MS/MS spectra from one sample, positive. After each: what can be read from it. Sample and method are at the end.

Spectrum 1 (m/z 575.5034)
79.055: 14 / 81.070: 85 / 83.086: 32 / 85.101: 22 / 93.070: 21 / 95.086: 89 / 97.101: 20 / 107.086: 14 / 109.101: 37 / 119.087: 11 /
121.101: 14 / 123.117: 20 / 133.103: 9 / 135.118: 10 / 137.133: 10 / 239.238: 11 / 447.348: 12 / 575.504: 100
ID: Tentative composition C37H67O4+. RT 383 s.
Peak formulas, by exact mass: m/z 575.504 C37H67O4+ (precursor); m/z 447.348 C28H47O4+; m/z 239.238 C16H31O+; m/z 137.133 C10H17+; m/z 123.117 C9H15+; m/z 121.101 C9H13+; m/z 109.101 C8H13+; m/z 107.086 C8H11+; m/z 97.101 C7H13+; m/z 95.086 C7H11+; m/z 93.070 C7H9+; m/z 85.101 C6H13+; m/z 83.086 C6H11+; m/z 81.070 C6H9+; m/z 79.055 C6H7+

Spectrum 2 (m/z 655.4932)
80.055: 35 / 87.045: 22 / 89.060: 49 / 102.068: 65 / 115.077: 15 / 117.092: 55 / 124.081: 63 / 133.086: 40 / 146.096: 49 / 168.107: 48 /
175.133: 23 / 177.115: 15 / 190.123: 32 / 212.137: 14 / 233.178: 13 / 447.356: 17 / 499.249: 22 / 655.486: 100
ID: Fragments with one fitting formula: 146.096 C10H12N+, 89.060 C4H9O2+. No confident formula. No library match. RT 384 s.

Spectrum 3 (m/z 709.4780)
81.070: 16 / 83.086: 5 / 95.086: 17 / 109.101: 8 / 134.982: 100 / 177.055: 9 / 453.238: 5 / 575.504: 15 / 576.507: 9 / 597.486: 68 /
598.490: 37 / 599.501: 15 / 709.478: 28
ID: Tentatively CCCCCC=CCC=CCCCCCCCCCC(=O)OC(COC(=O)CCCCCCCCCCCCC)COP(=O)(O)OC or a related isomer (C38H71O8P, [M+Na]+). Likely class: Glycerophospholipids. Estimated probability 0.52. RT 386 s.
Ranked candidates for C38H71O8P [M+Na]+: 0.21 CCCCCC=CCC=CCCCCCCCC(=O)OC(COC(=O)CCCCCCCCCCCCCCC)COP(=O)(O)OC; 0.04 CCCC=CCC=CCCCCCCCC(=O)OC(COC(=O)CCCCCCCCCCCCCCCCC)COP(=O)(O)OC; 0.03 CCCCCC=CCC=CCCCCCCCCCC(=O)OC(COC(=O)CCCCCCCCCCCCC)COP(=O)(O)OC; 0.03 CCCCCCC=CCC=CCCCCCCCC(=O)OC(COC(=O)CCCCCCCCCCCCCC)COP(=O)(O)OC; 0.69 none of these
Peak formulas, by exact mass: m/z 709.478 C38H71NaO8P+ (precursor); m/z 599.501 C37H68NaO4+; m/z 575.504 C37H67O4+; m/z 453.238 C22H39NaO6P+; m/z 177.055 C10H9O3+; m/z 134.982 CH5NaO4P+; m/z 109.101 C8H13+; m/z 95.086 C7H11+; m/z 83.086 C6H11+; m/z 81.070 C6H9+

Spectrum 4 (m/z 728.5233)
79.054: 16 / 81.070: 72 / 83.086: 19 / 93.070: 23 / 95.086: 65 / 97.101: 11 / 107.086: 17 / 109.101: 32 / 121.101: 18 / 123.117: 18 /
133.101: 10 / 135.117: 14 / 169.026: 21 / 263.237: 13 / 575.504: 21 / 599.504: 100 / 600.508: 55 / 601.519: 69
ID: Tentative composition C40H75NO8P+. Estimated probability 0.79. RT 387 s.
Peak formulas, by exact mass: m/z 601.519 C39H69O4+; m/z 599.504 C39H67O4+; m/z 575.504 C37H67O4+; m/z 263.237 C18H31O+; m/z 169.026 C4H10O5P+; m/z 135.117 C10H15+; m/z 133.101 C10H13+; m/z 123.117 C9H15+; m/z 121.101 C9H13+; m/z 109.101 C8H13+; m/z 107.086 C8H11+; m/z 97.101 C7H13+; m/z 95.086 C7H11+; m/z 93.070 C7H9+; m/z 83.086 C6H11+; m/z 81.070 C6H9+; m/z 79.054 C6H7+

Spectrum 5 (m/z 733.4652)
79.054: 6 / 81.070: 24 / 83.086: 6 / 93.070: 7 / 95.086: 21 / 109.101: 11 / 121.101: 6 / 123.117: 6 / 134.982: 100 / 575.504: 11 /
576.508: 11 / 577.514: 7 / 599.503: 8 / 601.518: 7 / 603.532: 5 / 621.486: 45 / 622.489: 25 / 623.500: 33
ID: Fragments with one fitting formula: 123.117 C9H15+, 121.101 C9H13+, 109.101 C8H13+, 95.086 C7H11+, 93.070 C7H9+, 83.086 C6H11+, 81.070 C6H9+, 79.054 C6H7+. No confident formula. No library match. RT 388 s.

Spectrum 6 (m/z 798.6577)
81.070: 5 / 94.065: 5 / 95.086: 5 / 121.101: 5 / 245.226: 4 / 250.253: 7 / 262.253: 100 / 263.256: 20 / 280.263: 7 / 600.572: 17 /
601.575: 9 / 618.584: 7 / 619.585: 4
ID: Fragments with one fitting formula: 95.086 C7H11+, 81.070 C6H9+. No confident formula. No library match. RT 388 s.

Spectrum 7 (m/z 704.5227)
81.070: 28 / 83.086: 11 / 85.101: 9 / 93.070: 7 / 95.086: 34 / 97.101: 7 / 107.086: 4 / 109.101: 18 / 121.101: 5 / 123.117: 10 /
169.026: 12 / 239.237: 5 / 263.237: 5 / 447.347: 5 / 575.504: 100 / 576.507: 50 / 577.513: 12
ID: C38H75NO8P+; most likely C38H71O8P as [M+NH4]+. No structure assigned. Likely class: Glycerophospholipids. Estimated probability 0.97. RT 389 s.
Ranked candidates for C38H71O8P [M+NH4]+: 0.30 CCCCCC=CCC=CCCCCCCCC(=O)OC(COC(=O)CCCCCCCCCCCCCCC)COP(=O)(O)OC; 0.04 CCCCCC=CCC=CCCCCCCCC(=O)OCC(COP(=O)(O)OC)OC(=O)CCCCCCCCCCCCCCC (in silico); 0.66 none of these
Peak formulas, by exact mass: m/z 575.504 C37H67O4+; m/z 263.237 C18H31O+; m/z 239.237 C16H31O+; m/z 169.026 C4H10O5P+; m/z 123.117 C9H15+; m/z 121.101 C9H13+; m/z 109.101 C8H13+; m/z 107.086 C8H11+; m/z 97.101 C7H13+; m/z 95.086 C7H11+; m/z 93.070 C7H9+; m/z 85.101 C6H13+; m/z 83.086 C6H11+; m/z 81.070 C6H9+

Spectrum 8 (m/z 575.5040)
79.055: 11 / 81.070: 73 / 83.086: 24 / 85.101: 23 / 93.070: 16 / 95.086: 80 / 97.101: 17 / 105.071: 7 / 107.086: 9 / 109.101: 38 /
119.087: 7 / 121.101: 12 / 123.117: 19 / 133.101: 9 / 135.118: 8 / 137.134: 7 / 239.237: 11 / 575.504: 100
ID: Tentative composition C37H67O4+. The call may need more than this one scan. Estimated probability 0.74. RT 389 s.
Peak formulas, by exact mass: m/z 575.504 C37H67O4+ (precursor); m/z 239.237 C16H31O+; m/z 133.101 C10H13+; m/z 123.117 C9H15+; m/z 121.101 C9H13+; m/z 109.101 C8H13+; m/z 107.086 C8H11+; m/z 97.101 C7H13+; m/z 95.086 C7H11+; m/z 93.070 C7H9+; m/z 85.101 C6H13+; m/z 83.086 C6H11+; m/z 81.070 C6H9+; m/z 79.055 C6H7+

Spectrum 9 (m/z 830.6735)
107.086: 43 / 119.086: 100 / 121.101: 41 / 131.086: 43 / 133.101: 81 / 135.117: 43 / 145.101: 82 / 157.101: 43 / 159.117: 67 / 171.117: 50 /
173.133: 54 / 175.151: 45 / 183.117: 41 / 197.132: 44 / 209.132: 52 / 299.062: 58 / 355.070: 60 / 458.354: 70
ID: Fragments with one fitting formula: 173.133 C13H17+, 171.117 C13H15+, 159.117 C12H15+, 157.101 C12H13+, 145.101 C11H13+, 135.117 C10H15+, 133.101 C10H13+, 131.086 C10H11+, 121.101 C9H13+, 119.086 C9H11+, 107.086 C8H11+. No confident formula. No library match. RT 390 s.

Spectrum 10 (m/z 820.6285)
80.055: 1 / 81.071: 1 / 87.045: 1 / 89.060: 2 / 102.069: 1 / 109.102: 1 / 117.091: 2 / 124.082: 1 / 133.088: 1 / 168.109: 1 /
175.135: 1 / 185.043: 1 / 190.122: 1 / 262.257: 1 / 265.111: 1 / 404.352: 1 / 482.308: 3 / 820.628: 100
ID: Probably HexCer 40:2;O3, C46H87NO9, as [M+Na]+. Another ion of the same compound would help confirm this. Estimated probability 0.89. RT 390 s.
Peak formulas, by exact mass: m/z 820.628 C46H87NNaO9+ (precursor); m/z 482.308 C24H45NNaO7+; m/z 265.111 C17H15NO2+•; m/z 190.122 C12H16NO+; m/z 185.043 C6H10NaO5+; m/z 175.135 C12H17N+•; m/z 117.091 C6H13O2+; m/z 109.102 C8H13+; m/z 87.045 C4H7O2+; m/z 81.071 C6H9+

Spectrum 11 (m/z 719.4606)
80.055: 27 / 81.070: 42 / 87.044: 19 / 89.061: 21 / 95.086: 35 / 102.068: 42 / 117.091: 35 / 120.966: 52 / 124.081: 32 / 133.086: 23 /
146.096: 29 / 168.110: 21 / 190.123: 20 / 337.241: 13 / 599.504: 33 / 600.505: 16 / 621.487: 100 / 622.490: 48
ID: Tentatively the lipid PA 36:4 (C39H69O8P, [M+Na]+). Another ion of the same compound would help confirm this. Estimated probability 0.60. RT 392 s.
Peak formulas, by exact mass: m/z 621.487 C39H66NaO4+ (H3PO4 lost); m/z 599.504 C37H68NaO4+; m/z 117.091 C6H13O2+; m/z 95.086 C7H11+; m/z 87.044 C4H7O2+; m/z 81.070 C6H9+

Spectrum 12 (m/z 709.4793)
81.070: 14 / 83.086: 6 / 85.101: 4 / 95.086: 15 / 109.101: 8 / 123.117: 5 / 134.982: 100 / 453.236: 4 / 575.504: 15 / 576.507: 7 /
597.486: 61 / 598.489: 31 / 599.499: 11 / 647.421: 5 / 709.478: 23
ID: Tentatively CCCCCC=CCC=CCCCCCCCCCC(=O)OC(COC(=O)CCCCCCCCCCCCC)COP(=O)(O)OC or a related isomer (C38H71O8P, [M+Na]+). Estimated probability 0.52. RT 392 s.
Ranked candidates for C38H71O8P [M+Na]+: 0.21 CCCCCC=CCC=CCCCCCCCC(=O)OC(COC(=O)CCCCCCCCCCCCCCC)COP(=O)(O)OC; 0.04 CCCC=CCC=CCCCCCCCC(=O)OC(COC(=O)CCCCCCCCCCCCCCCCC)COP(=O)(O)OC; 0.03 CCCCCC=CCC=CCCCCCCCCCC(=O)OC(COC(=O)CCCCCCCCCCCCC)COP(=O)(O)OC; 0.03 CCCCCCC=CCC=CCCCCCCCC(=O)OC(COC(=O)CCCCCCCCCCCCCC)COP(=O)(O)OC; 0.69 none of these
Peak formulas, by exact mass: m/z 709.478 C38H71NaO8P+ (precursor); m/z 599.499 C37H68NaO4+; m/z 453.236 C22H39NaO6P+; m/z 134.982 CH5NaO4P+; m/z 123.117 C9H15+; m/z 109.101 C8H13+; m/z 95.086 C7H11+; m/z 85.101 C6H13+; m/z 83.086 C6H11+; m/z 81.070 C6H9+

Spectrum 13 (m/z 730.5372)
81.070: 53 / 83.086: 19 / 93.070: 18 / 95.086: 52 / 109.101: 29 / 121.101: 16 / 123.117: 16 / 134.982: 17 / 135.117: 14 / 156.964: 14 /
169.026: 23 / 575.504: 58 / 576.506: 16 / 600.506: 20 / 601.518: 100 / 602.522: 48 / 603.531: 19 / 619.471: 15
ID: The ion is C40H77NO8P+. Likely class: Glycerophospholipids. This scan alone may not settle the call. Estimated probability 0.92. RT 393 s.
Peak formulas, by exact mass: m/z 619.471 C34H68O7P+; m/z 601.518 C39H69O4+; m/z 575.504 C37H67O4+; m/z 169.026 C4H10O5P+; m/z 135.117 C10H15+; m/z 123.117 C9H15+; m/z 121.101 C9H13+; m/z 109.101 C8H13+; m/z 95.086 C7H11+; m/z 93.070 C7H9+; m/z 83.086 C6H11+; m/z 81.070 C6H9+

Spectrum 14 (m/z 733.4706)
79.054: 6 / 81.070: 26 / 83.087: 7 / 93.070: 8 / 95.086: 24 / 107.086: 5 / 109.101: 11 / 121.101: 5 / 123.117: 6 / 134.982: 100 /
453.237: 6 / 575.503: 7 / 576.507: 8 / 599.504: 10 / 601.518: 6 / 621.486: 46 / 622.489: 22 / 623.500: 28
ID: Fragments with one fitting formula: 123.117 C9H15+, 121.101 C9H13+, 109.101 C8H13+, 107.086 C8H11+, 95.086 C7H11+, 93.070 C7H9+, 81.070 C6H9+, 79.054 C6H7+. No confident formula. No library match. RT 394 s.

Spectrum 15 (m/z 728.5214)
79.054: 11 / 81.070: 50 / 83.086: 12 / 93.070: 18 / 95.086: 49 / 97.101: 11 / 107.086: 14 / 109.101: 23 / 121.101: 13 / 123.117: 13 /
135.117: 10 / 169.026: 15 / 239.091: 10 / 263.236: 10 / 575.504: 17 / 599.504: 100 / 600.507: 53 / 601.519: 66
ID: Tentative composition C40H75NO8P+. Estimated probability 0.79. RT 394 s.
Peak formulas, by exact mass: m/z 601.519 C39H69O4+; m/z 599.504 C39H67O4+; m/z 575.504 C37H67O4+; m/z 263.236 C18H31O+; m/z 239.091 C12H15O5+; m/z 169.026 C4H10O5P+; m/z 135.117 C10H15+; m/z 123.117 C9H15+; m/z 121.101 C9H13+; m/z 109.101 C8H13+; m/z 107.086 C8H11+; m/z 97.101 C7H13+; m/z 95.086 C7H11+; m/z 93.070 C7H9+; m/z 83.086 C6H11+; m/z 81.070 C6H9+; m/z 79.054 C6H7+

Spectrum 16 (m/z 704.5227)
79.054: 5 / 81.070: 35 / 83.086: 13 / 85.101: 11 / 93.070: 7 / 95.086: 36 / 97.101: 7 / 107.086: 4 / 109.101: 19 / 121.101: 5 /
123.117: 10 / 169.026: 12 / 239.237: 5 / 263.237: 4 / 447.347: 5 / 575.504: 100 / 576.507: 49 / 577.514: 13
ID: C38H75NO8P+; most likely C38H71O8P as [M+NH4]+. No structure assigned. Estimated probability 0.97. RT 395 s.
Ranked candidates for C38H71O8P [M+NH4]+: 0.30 CCCCCC=CCC=CCCCCCCCC(=O)OC(COC(=O)CCCCCCCCCCCCCCC)COP(=O)(O)OC; 0.04 CCCCCC=CCC=CCCCCCCCC(=O)OCC(COP(=O)(O)OC)OC(=O)CCCCCCCCCCCCCCC (in silico); 0.66 none of these
Peak formulas, by exact mass: m/z 575.504 C37H67O4+; m/z 263.237 C18H31O+; m/z 239.237 C16H31O+; m/z 169.026 C4H10O5P+; m/z 123.117 C9H15+; m/z 121.101 C9H13+; m/z 109.101 C8H13+; m/z 107.086 C8H11+; m/z 97.101 C7H13+; m/z 95.086 C7H11+; m/z 93.070 C7H9+; m/z 85.101 C6H13+; m/z 83.086 C6H11+; m/z 81.070 C6H9+; m/z 79.054 C6H7+

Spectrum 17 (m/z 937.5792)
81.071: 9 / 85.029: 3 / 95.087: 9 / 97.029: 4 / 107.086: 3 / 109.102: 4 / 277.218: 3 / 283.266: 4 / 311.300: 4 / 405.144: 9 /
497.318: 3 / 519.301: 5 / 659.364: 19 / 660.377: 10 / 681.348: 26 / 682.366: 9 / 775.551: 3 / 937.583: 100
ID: Tentative composition C49H87NaO13P+. This scan alone may not settle the call. RT 395 s.

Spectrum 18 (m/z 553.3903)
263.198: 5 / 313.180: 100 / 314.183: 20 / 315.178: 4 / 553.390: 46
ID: C30H58NaO5S+; most likely C30H58O5S as [M+Na]+. No structure assigned. Estimated probability 0.71. RT 396 s.
Ranked candidates for C30H58O5S [M+Na]+: 0.37 Didodecyl 3,3'-sulphinylbispropionate, CCCCCCCCCCCCOC(=O)CC[S+]([O-])CCC(=O)OCCCCCCCCCCCC; 0.63 none of these
Peak formulas, by exact mass: m/z 553.390 C30H58NaO5S+ (precursor); m/z 313.180 C15H30NaO3S+; m/z 263.198 C15H28NaO2+

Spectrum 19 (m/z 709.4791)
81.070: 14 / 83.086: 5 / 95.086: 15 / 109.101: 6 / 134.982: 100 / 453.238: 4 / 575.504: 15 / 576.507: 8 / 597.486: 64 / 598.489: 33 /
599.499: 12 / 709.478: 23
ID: Tentatively CCCCCC=CCC=CCCCCCCCCCC(=O)OC(COC(=O)CCCCCCCCCCCCC)COP(=O)(O)OC or a related isomer (C38H71O8P, [M+Na]+). Likely class: Glycerophospholipids. Estimated probability 0.52. RT 399 s.
Ranked candidates for C38H71O8P [M+Na]+: 0.21 CCCCCC=CCC=CCCCCCCCC(=O)OC(COC(=O)CCCCCCCCCCCCCCC)COP(=O)(O)OC; 0.04 CCCC=CCC=CCCCCCCCC(=O)OC(COC(=O)CCCCCCCCCCCCCCCCC)COP(=O)(O)OC; 0.03 CCCCCC=CCC=CCCCCCCCCCC(=O)OC(COC(=O)CCCCCCCCCCCCC)COP(=O)(O)OC; 0.03 CCCCCCC=CCC=CCCCCCCCC(=O)OC(COC(=O)CCCCCCCCCCCCCC)COP(=O)(O)OC; 0.69 none of these
Peak formulas, by exact mass: m/z 709.478 C38H71NaO8P+ (precursor); m/z 599.499 C37H68NaO4+; m/z 453.238 C22H39NaO6P+; m/z 134.982 CH5NaO4P+; m/z 109.101 C8H13+; m/z 95.086 C7H11+; m/z 83.086 C6H11+; m/z 81.070 C6H9+

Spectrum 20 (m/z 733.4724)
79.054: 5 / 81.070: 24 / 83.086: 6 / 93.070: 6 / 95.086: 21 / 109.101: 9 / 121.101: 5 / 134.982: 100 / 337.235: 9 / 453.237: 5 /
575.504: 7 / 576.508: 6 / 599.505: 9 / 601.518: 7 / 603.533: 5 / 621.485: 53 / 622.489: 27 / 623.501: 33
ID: Fragments with one fitting formula: 121.101 C9H13+, 109.101 C8H13+, 95.086 C7H11+, 93.070 C7H9+, 83.086 C6H11+, 81.070 C6H9+. No confident formula. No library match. RT 400 s.

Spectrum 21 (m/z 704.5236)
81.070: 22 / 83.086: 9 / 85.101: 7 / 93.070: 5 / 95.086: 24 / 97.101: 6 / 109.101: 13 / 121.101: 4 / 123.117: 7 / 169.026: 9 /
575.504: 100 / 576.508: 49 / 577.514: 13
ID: C38H75NO8P+; most likely C38H71O8P as [M+NH4]+. No structure assigned. Likely class: Glycerophospholipids. Estimated probability 0.97. RT 401 s.
Ranked candidates for C38H71O8P [M+NH4]+: 0.30 CCCCCC=CCC=CCCCCCCCC(=O)OC(COC(=O)CCCCCCCCCCCCCCC)COP(=O)(O)OC; 0.04 CCCCCC=CCC=CCCCCCCCC(=O)OCC(COP(=O)(O)OC)OC(=O)CCCCCCCCCCCCCCC (in silico); 0.66 none of these
Peak formulas, by exact mass: m/z 575.504 C37H67O4+; m/z 169.026 C4H10O5P+; m/z 123.117 C9H15+; m/z 121.101 C9H13+; m/z 109.101 C8H13+; m/z 97.101 C7H13+; m/z 95.086 C7H11+; m/z 93.070 C7H9+; m/z 85.101 C6H13+; m/z 83.086 C6H11+; m/z 81.070 C6H9+

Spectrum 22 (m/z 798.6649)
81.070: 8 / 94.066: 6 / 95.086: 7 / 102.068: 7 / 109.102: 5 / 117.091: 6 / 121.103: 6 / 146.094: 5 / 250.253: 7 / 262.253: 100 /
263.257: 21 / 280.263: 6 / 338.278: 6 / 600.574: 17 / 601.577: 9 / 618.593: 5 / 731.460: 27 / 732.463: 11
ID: Fragments with one fitting formula: 117.091 C6H13O2+, 95.086 C7H11+, 81.070 C6H9+. No confident formula. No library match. RT 402 s.

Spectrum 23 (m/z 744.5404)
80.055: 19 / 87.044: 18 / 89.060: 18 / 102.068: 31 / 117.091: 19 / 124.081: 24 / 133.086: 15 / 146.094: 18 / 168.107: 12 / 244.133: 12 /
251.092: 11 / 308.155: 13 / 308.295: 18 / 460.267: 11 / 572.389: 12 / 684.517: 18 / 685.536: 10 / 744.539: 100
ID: Mass differences fit C2H4O2 to 684.517. Fragments with one fitting formula: 133.086 C6H13O3+, 117.091 C6H13O2+, 89.060 C4H9O2+, 87.044 C4H7O2+. No confident formula. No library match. RT 403 s.

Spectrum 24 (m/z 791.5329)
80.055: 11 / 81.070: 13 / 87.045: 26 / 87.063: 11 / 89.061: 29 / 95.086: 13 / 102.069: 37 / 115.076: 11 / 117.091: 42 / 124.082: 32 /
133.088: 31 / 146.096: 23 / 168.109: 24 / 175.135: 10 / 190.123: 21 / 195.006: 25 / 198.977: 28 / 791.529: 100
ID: Fragments with one fitting formula: 117.091 C6H13O2+, 115.076 C6H11O2+, 95.086 C7H11+, 81.070 C6H9+. No confident formula. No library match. RT 403 s.

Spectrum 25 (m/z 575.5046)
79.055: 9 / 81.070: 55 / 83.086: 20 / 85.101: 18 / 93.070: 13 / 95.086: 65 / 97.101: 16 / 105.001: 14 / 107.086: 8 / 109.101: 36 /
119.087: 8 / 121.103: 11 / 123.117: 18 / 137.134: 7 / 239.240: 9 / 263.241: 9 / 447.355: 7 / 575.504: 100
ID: Formula candidates: C37H67O4+ 0.63. If right, neutral C37H66O4, [M+H]+. Under C37H67O4+: peaks explained: 123.117 C9H15+, 109.101 C8H13+, 107.086 C8H11+, 97.101 C7H13+, 95.086 C7H11+, 93.070 C7H9+, 85.101 C6H13+, 83.086 C6H11+, 81.070 C6H9+, 79.055 C6H7+. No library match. RT 404 s.

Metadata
Organism: Zea mays with Bacillus subtilis
Mass spectrometer: Q-Exactive
Preparation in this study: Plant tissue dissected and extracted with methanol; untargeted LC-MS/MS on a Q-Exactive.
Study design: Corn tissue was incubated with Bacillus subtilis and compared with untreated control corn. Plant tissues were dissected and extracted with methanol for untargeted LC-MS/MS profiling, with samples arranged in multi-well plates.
Treatment: Bacillus subtilis inoculation
Material: corn plant tissue
Extract: methanol
Title: Corn-Bacillus Interaction V
Keywords: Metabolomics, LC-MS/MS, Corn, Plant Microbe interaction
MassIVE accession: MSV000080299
